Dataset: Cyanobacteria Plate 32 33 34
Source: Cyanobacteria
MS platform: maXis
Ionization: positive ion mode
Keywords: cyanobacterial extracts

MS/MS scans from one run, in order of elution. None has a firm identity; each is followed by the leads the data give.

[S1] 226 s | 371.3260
- very strong (50-100%): 268.2639 [C17H34NO+]
- strong (20-50%): 269.2666
- medium (5-20%): 211.2033; 371.3242 [precursor]
- weak (0-5%): 275.1979; 276.2091; 319.2267
Result: Ion formula probably C21H43N2O3+. This scan alone may not settle the call.

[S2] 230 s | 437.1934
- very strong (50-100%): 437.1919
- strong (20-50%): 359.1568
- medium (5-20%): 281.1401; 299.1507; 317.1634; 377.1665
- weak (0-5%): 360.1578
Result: Ion formula probably C24H30NaO6+. This scan alone may not settle the call.

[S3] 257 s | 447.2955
- very strong (50-100%): 285.2423 [C17H33O3+]; 447.2953 [precursor]
- strong (20-50%): 211.2052 [C14H27O+]; 286.2467
- medium (5-20%): 97.0274 [C5H5O2+]; 145.0493 [C6H9O4+]; 156.0343; 212.2099; 313.2323; 406.7292
Result: Tentatively the lipid MGMG 14:0 (C23H44O9, [M+H-H2O]+).

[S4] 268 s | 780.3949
- very strong (50-100%): 780.3954 [precursor]
- medium (5-20%): 705.3625 [C40H50N4NaO6+]; 706.3671
- weak (0-5%): 356.1560; 419.2346; 447.2273; 465.2332; 562.2842; 642.2925; 658.2820 [C33H41N5NaO8+]
Result: Ion formula probably C42H55N5NaO8+.

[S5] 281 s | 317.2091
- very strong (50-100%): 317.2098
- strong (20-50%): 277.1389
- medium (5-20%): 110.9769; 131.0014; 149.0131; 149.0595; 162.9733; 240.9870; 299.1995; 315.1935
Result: Ion formula probably C18H30NaO3+.

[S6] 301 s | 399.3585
- very strong (50-100%): 296.2952 [C19H38NO+]
- strong (20-50%): 297.2991
- medium (5-20%): 109.1010 [C8H13+]; 399.3572 [precursor]
- weak (0-5%): 254.1217; 298.2997
Result: [M+H]+ of C23H46N2O3; probably pendecamaine, CCCCCCCCCCCCCCCC(=O)NCCC[N+](C)(C)CC(=O)[O-] or a near isomer. Likely class: Carboxylic acids and derivatives.
Possible structures for C23H46N2O3 [M+H]+ (probability): pendecamaine, CCCCCCCCCCCCCCCC(=O)NCCC[N+](C)(C)CC(=O)[O-]: 0.80; other: 0.20

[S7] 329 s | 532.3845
- very strong (50-100%): 515.3577 [C28H51O8+]; 532.3849 [precursor]
- strong (20-50%): 233.1891 [C16H25O+]; 403.2310 [C20H35O8+]; 516.3625
- medium (5-20%): 121.0641 [C8H9O+]; 133.0849; 177.1122; 263.2361 [C18H31O+]; 277.2146 [C18H29O2+]
Result: [M+NH4]+ of C28H50O8, probably CC(C)(C)CC(C)(C)c1ccc(OCCOCCOCCOCCOCCOCCOCCO)cc1. Likely class: Benzene and substituted derivatives.
Possible structures for C28H50O8 [M+NH4]+ (probability): CC(C)(C)CC(C)(C)c1ccc(OCCOCCOCCOCCOCCOCCOCCO)cc1: 0.74; CCCCCC(C)(C)c1ccc(OCCOCCOCCOCCOCCOCCOCCO)cc1: 0.04; other: 0.22

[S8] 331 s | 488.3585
- very strong (50-100%): 471.3322 [C26H47O7+]
- strong (20-50%): 277.2158; 359.2064 [C18H31O7+]; 472.3345; 488.3567 [precursor]
- medium (5-20%): 121.0644 [C8H9O+]; 165.0896; 177.1119; 233.1906 [C16H25O+]; 360.2100
Result: [M+NH4]+ of C26H46O7, probably CC(C)(C)CC(C)(C)c1ccc(OCCOCCOCCOCCOCCOCCO)cc1.
Possible structures for C26H46O7 [M+NH4]+ (probability): CC(C)(C)CC(C)(C)c1ccc(OCCOCCOCCOCCOCCOCCO)cc1: 0.75; other: 0.25

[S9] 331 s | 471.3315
- very strong (50-100%): 359.2067 [C18H31O7+]
- strong (20-50%): 133.0872; 233.1898 [C16H25O+]; 277.2144 [C18H29O2+]; 471.3307 [precursor]
- medium (5-20%): 121.0641 [C8H9O+]; 165.0892; 177.1125; 321.2423 [C20H33O3+]; 360.2100
Result: [M+H]+ of C26H46O7; best candidate, uncertain: CC(C)(C)CC(C)(C)c1ccc(OCCOCCOCCOCCOCCOCCO)cc1.
Possible structures for C26H46O7 [M+H]+ (probability): CC(C)(C)CC(C)(C)c1ccc(OCCOCCOCCOCCOCCOCCO)cc1: 0.60; other: 0.40

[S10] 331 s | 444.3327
- very strong (50-100%): 315.1810 [C16H27O6+]; 427.3059 [C24H43O6+]
- strong (20-50%): 428.3083
- medium (5-20%): 121.0651 [C8H9O+]; 133.0861; 165.0905 [C10H13O2+]; 233.1902 [C16H25O+]; 277.2155; 316.1840; 444.3319 [precursor]
Result: [M+NH4]+ of C24H42O6, probably CC(C)(C)CC(C)(C)c1ccc(OCCOCCOCCOCCOCCO)cc1. Likely class: Benzene and substituted derivatives.
Possible structures for C24H42O6 [M+NH4]+ (probability): CC(C)(C)CC(C)(C)c1ccc(OCCOCCOCCOCCOCCO)cc1: 0.75; CCCCCC(C)(C)c1ccc(OCCOCCOCCOCCOCCO)cc1: 0.05; other: 0.20

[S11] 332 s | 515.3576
- very strong (50-100%): 245.2269 [C18H29+]; 263.2371 [C18H31O+]; 337.2740 [C21H37O3+]
- strong (20-50%): 264.2411; 355.2847 [C21H39O4+]
- medium (5-20%): 109.1013 [C8H13+]; 121.0999; 123.1161 [C9H15+]; 163.1493; 515.3596 [precursor]
Result: [M+H]+ of C28H50O8; best candidate, uncertain: CC(C)(C)CC(C)(C)c1ccc(OCCOCCOCCOCCOCCOCCOCCO)cc1. This scan alone may not settle the call.
Possible structures for C28H50O8 [M+H]+ (probability): CC(C)(C)CC(C)(C)c1ccc(OCCOCCOCCOCCOCCOCCOCCO)cc1: 0.55; other: 0.45

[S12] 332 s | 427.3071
- very strong (50-100%): 315.1816 [C16H27O6+]
- strong (20-50%): 427.3053 [precursor]
- medium (5-20%): 121.0650 [C8H9O+]; 133.0858; 165.0909 [C10H13O2+]; 177.1134; 209.1176 [C12H17O3+]; 233.1896 [C16H25O+]; 277.2167 [C18H29O2+]; 316.1837
Result: [M+H]+ of C24H42O6, probably CC(C)(C)CC(C)(C)c1ccc(OCCOCCOCCOCCOCCO)cc1. Likely class: Benzene and substituted derivatives.
Possible structures for C24H42O6 [M+H]+ (probability): CC(C)(C)CC(C)(C)c1ccc(OCCOCCOCCOCCOCCO)cc1: 0.73; other: 0.27

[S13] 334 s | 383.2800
- very strong (50-100%): 271.1546 [C14H23O5+]
- medium (5-20%): 121.0650 [C8H9O+]; 133.0862; 165.0905 [C10H13O2+]; 209.1169 [C12H17O3+]; 272.1577; 383.2768 [precursor]
- weak (0-5%): 177.1129; 233.1890; 277.2152
Result: [M+H]+ of C22H38O5; best candidate, uncertain: Triton X-45(n=4), CC(C)(C)CC(C)(C)c1ccc(OCCOCCOCCOCCO)cc1. Likely class: Benzene and substituted derivatives.
Possible structures for C22H38O5 [M+H]+ (probability): Triton X-45(n=4), CC(C)(C)CC(C)(C)c1ccc(OCCOCCOCCOCCO)cc1: 0.70; CCCCCC(C)(C)c1ccc(OCCOCCOCCOCCO)cc1: 0.04; other: 0.26

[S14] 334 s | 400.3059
- very strong (50-100%): 271.1549 [C14H23O5+]
- strong (20-50%): 383.2796 [C22H39O5+]
- medium (5-20%): 121.0648 [C8H9O+]; 165.0910 [C10H13O2+]; 272.1580; 384.2809
- weak (0-5%): 177.1115; 209.1169; 273.1596
Result: [M+NH4]+ of C22H38O5; best candidate, uncertain: Triton X-45(n=4), CC(C)(C)CC(C)(C)c1ccc(OCCOCCOCCOCCO)cc1. Likely class: Benzene and substituted derivatives.
Possible structures for C22H38O5 [M+NH4]+ (probability): Triton X-45(n=4), CC(C)(C)CC(C)(C)c1ccc(OCCOCCOCCOCCO)cc1: 0.68; CCCCCC(C)(C)c1ccc(OCCOCCOCCOCCO)cc1: 0.03; other: 0.29

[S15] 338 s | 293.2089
- very strong (50-100%): 293.2088 [precursor]
- medium (5-20%): 121.0989; 159.1179; 193.1244; 275.1978 [C16H28NaO2+]; 277.2188; 278.2216
- weak (0-5%): 105.0676; 173.1323 [C13H17+]; 241.1964
Result: Likely formula C16H30O3 ([M+Na]+, ion C16H30NaO3+). This ion alone may not settle the call.
